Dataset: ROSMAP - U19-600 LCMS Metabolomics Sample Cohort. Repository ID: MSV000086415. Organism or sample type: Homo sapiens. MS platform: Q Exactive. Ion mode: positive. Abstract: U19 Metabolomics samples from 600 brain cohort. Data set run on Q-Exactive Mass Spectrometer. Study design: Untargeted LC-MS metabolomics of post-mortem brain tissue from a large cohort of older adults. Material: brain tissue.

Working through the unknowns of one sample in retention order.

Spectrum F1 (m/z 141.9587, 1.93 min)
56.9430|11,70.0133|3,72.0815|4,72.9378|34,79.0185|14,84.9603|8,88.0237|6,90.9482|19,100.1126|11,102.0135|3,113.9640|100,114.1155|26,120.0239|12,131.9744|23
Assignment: Reads as inorganic or metal-containing ion. Confidence 0.80.

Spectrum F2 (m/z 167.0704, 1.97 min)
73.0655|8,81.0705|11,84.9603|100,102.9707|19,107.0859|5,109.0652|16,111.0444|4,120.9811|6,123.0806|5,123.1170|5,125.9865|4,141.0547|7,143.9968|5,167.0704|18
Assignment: Ion formula C9H11O3+; adduct and structure open. Much of the strong signal is not assigned to this ion.

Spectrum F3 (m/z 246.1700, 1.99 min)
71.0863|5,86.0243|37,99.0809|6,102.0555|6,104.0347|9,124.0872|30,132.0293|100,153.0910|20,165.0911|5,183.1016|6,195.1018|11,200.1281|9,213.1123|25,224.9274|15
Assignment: Tentative composition C12H24NO4+. Confidence 0.87.
Assigned peaks: 71.0863 = C5H11+ | 86.0243 = C3H4NO2+ | 99.0809 = C6H11O+ | 102.0555 = C4H8NO2+ | 104.0347 = C3H6NO3+ | 132.0293 = C4H6NO4+ | 153.0910 = C9H13O2+ loss of C3H11NO2 | 165.0911 = C10H13O2+ loss of C2H11NO2 | 183.1016 = C10H15O3+ loss of C2H9NO | 200.1281 = C10H18NO3+ loss of C2H6O

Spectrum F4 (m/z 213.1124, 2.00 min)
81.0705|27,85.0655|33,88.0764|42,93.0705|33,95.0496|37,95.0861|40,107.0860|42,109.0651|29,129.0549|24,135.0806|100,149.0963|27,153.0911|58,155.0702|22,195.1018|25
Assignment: C11H17O4+; most likely C11H16O4 as [M+H]+. No structure assigned. Confidence 0.75.
Assigned peaks: 81.0705 = C6H9+ | 85.0655 = C5H9O+ | 93.0705 = C7H9+ | 95.0496 = C6H7O+ | 95.0861 = C7H11+ | 107.0860 = C8H11+ | 109.0651 = C7H9O+ | 129.0549 = C6H9O3+ loss of C5H8O | 135.0806 = C9H11O+ loss of C2H6O3 | 149.0963 = C10H13O+ loss of CH2O2 + H2O | 153.0911 = C9H13O2+ loss of C2H4O2 | 155.0702 = C8H11O3+ loss of C3H6O | 195.1018 = C11H15O3+ loss of H2O

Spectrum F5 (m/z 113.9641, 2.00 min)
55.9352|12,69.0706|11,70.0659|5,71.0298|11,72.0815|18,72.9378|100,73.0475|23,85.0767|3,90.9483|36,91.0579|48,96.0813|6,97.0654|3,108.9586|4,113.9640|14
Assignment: Probably not a sample metabolite as such: iron adduct ion, FeC2H4NO+. Confidence 0.97.

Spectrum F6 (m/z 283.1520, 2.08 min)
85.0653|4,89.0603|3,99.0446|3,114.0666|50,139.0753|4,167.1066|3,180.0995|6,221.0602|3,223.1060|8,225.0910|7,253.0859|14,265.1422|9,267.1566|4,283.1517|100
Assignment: Tentative composition C13H24NaO5+. This scan alone may not settle the call.

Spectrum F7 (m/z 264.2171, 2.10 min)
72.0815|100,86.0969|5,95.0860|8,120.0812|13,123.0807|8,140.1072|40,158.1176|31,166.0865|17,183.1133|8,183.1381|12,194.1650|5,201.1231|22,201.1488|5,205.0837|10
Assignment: Tentative composition C13H30NO4+. Confidence 0.67.
Assigned peaks: 72.0815 = C4H10N+ | 86.0969 = C5H12N+ | 95.0860 = C7H11+ | 120.0812 = C8H10N+ | 123.0807 = C8H11O+ | 140.1072 = C8H14NO+ | 183.1381 = C11H19O2+ loss of C2H11NO2 | 201.1488 = C11H21O3+ loss of C2H9NO

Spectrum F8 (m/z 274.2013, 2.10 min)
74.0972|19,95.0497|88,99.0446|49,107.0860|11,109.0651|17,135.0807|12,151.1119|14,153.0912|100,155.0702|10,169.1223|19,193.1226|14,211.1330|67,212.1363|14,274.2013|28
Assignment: Tentative composition C14H28NO4+. Confidence 0.72.
Assigned peaks: 95.0497 = C6H7O+ | 99.0446 = C5H7O2+ | 107.0860 = C8H11+ | 109.0651 = C7H9O+ | 135.0807 = C9H11O+ | 169.1223 = C10H17O2+ | 193.1226 = C12H17O2+ loss of C2H11NO2 | 211.1330 = C12H19O3+ loss of C2H9NO | 274.2013 = precursor

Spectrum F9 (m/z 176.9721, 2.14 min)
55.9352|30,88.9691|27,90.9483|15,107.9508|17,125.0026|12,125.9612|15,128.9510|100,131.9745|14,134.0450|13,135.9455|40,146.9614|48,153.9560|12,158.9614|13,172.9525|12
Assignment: Reads as inorganic or metal-containing ion. Confidence 0.80.

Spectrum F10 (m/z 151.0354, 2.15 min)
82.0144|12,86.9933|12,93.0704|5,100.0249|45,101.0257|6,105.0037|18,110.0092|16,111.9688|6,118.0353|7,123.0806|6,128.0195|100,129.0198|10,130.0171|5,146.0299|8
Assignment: Probably not a sample metabolite as such: magnesium adduct ion, MgC5H7N2O2+. Confidence 0.79.

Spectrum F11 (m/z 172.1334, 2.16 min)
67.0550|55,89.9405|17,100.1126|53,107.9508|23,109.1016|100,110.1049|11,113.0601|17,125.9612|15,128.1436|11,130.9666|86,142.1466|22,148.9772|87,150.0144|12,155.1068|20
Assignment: Ion formula C9H18NO2+; adduct and structure open. Much of the strong signal is not assigned to this ion.

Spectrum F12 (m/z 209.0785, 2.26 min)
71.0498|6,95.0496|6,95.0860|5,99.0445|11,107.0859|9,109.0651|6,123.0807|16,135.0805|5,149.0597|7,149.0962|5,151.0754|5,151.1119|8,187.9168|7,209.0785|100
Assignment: Fragments with one fitting formula: 123.0807 C8H11O+, 109.0651 C7H9O+, 107.0859 C8H11+, 99.0445 C5H7O2+, 95.0860 C7H11+, 95.0496 C6H7O+, 71.0498 C4H7O+. Formula: undetermined. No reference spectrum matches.

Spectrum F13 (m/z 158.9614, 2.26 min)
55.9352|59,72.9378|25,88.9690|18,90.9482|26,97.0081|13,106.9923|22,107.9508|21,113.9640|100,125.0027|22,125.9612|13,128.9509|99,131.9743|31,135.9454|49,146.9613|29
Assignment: Reads as inorganic or metal-containing ion. Confidence 0.80.

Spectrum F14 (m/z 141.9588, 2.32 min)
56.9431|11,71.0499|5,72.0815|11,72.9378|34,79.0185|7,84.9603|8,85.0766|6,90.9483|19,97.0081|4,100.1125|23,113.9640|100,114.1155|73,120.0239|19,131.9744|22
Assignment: Reads as inorganic or metal-containing ion. Confidence 0.80.

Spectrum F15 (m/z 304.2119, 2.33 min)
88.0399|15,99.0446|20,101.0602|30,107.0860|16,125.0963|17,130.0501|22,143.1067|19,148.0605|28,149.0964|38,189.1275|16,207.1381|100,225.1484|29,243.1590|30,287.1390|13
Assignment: Tentative composition C15H30NO5+. Confidence 0.81.
Assigned peaks: 99.0446 = C5H7O2+ | 101.0602 = C5H9O2+ | 107.0860 = C8H11+ | 125.0963 = C8H13O+ | 143.1067 = C8H15O2+ | 149.0964 = C10H13O+ | 189.1275 = C13H17O+ | 207.1381 = C13H19O2+ loss of C2H11NO3 | 225.1484 = C13H21O3+ loss of C2H9NO2 | 243.1590 = C13H23O4+ loss of C2H7NO

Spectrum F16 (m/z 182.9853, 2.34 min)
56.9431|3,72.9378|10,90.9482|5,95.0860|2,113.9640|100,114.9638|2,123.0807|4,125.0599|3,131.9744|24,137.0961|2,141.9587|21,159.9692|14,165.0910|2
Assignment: Reads as inorganic or metal-containing ion. Confidence 0.80.

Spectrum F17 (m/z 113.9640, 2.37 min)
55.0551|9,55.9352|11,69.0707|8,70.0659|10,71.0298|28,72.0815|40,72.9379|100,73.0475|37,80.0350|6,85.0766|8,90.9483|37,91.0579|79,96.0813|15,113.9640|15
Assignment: Probably not a sample metabolite as such: iron adduct ion, FeC2H4NO+. Confidence 0.97.

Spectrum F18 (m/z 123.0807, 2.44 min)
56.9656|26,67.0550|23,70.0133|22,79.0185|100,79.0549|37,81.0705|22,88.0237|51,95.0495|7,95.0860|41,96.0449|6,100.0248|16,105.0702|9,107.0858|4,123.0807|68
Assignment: C8H11O+; most likely C8H10O as [M+H]+. No structure assigned. Confidence 0.86.
Assigned peaks: 67.0550 = C5H7+ loss of C3H4O | 79.0185 = C5H3O+ loss of C3H8 | 79.0549 = C6H7+ loss of C2H4O | 81.0705 = C6H9+ loss of C2H2O | 95.0495 = C6H7O+ loss of C2H4 | 95.0860 = C7H11+ loss of CO | 105.0702 = C8H9+ loss of H2O | 123.0807 = precursor

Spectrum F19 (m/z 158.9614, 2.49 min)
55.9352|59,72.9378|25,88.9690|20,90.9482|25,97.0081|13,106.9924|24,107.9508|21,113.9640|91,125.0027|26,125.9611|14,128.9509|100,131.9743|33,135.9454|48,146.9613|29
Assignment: Reads as inorganic or metal-containing ion. Confidence 0.80.

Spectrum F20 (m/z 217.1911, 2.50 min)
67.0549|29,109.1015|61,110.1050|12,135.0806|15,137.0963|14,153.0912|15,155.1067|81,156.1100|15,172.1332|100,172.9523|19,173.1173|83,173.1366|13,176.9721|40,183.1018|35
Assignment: Tentative composition C11H25N2O2+. Another ion of the same compound would help confirm this. Much of the strong signal is not assigned to this ion.

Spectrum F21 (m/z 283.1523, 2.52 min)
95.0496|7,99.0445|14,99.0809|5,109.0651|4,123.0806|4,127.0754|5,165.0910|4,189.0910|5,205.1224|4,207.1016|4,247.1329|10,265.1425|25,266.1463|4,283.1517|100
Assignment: Precursor loses H2O to 265.1425, 2 H2O to 247.1329. Fragments with one fitting formula: 127.0754 C7H11O2+, 123.0806 C8H11O+, 109.0651 C7H9O+, 99.0809 C6H11O+, 99.0445 C5H7O2+. Formula: undetermined. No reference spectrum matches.

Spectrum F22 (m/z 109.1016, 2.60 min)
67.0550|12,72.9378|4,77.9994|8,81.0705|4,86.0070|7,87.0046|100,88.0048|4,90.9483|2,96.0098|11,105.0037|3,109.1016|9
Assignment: Ion formula C8H13+; adduct and structure open. This scan alone may not settle the call. Much of the strong signal is not assigned to this ion.

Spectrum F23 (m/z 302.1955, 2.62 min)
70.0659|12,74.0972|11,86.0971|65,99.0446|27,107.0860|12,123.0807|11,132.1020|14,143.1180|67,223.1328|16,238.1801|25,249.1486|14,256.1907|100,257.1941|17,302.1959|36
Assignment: Tentative composition C15H28NO5+. Confidence 0.78.
Assigned peaks: 70.0659 = C4H8N+ | 74.0972 = C4H12N+ | 86.0971 = C5H12N+ | 99.0446 = C5H7O2+ | 107.0860 = C8H11+ | 123.0807 = C8H11O+ | 132.1020 = C6H14NO2+ | 223.1328 = C13H19O3+ loss of C2H9NO2 | 238.1801 = C14H24NO2+ loss of CH2O2 + H2O | 249.1486 = C15H21O3+ loss of 2 H2O + NH3 | 256.1907 = C14H26NO3+ loss of CH2O2 | 302.1959 = precursor

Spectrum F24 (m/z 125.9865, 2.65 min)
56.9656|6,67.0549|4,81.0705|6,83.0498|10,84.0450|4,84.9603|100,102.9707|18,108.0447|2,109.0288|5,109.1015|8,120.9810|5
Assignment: Probably not a sample metabolite as such: calcium adduct ion, CaC3H4NO2+. Confidence 0.79.

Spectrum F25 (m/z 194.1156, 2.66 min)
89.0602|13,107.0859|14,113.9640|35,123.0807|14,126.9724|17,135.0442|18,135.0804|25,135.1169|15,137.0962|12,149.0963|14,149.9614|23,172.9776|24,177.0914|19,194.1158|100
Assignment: Fragments with one fitting formula: 135.0804 C9H11O+, 89.0602 C4H9O2+. Often a marker: 89.0602 (polyethylene glycol unit); isomers are possible. Formula: undetermined. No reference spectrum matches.

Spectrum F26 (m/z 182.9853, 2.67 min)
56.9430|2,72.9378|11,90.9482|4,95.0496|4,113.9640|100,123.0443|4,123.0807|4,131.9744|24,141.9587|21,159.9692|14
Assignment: Reads as inorganic or metal-containing ion. Confidence 0.80.

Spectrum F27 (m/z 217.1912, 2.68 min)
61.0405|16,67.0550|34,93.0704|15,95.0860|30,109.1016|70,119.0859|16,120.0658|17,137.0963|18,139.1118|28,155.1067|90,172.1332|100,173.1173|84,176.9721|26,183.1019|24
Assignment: Tentative composition C11H25N2O2+. Another ion of the same compound would help confirm this. Confidence 0.59.
Assigned peaks: 67.0550 = C5H7+ | 93.0704 = C7H9+ | 95.0860 = C7H11+ | 109.1016 = C8H13+ | 119.0859 = C9H11+ loss of C2H14N2O2 | 139.1118 = C9H15O+ loss of C2H10N2O | 172.1332 = C9H18NO2+ loss of C2H7N

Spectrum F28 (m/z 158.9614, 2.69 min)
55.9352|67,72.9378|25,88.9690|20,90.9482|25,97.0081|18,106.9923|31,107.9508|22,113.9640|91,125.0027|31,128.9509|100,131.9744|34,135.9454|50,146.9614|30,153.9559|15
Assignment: Reads as inorganic or metal-containing ion. Confidence 0.80.

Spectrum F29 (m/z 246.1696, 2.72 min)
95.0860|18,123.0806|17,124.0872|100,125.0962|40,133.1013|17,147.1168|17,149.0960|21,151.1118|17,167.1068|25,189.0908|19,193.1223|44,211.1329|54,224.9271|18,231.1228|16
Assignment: C12H24NO4+; most likely C12H20O4 as [M+NH4]+. No structure assigned. Confidence 0.74.
Assigned peaks: 95.0860 = C7H11+ | 123.0806 = C8H11O+ | 125.0962 = C8H13O+ | 133.1013 = C10H13+ | 147.1168 = C11H15+ loss of CH9NO4 | 149.0960 = C10H13O+ loss of C2H11NO3 | 151.1118 = C10H15O+ loss of C2H9NO3 | 167.1068 = C10H15O2+ loss of C2H9NO2 | 193.1223 = C12H17O2+ loss of 2 H2O + NH3 | 211.1329 = C12H19O3+ loss of H2O + NH3
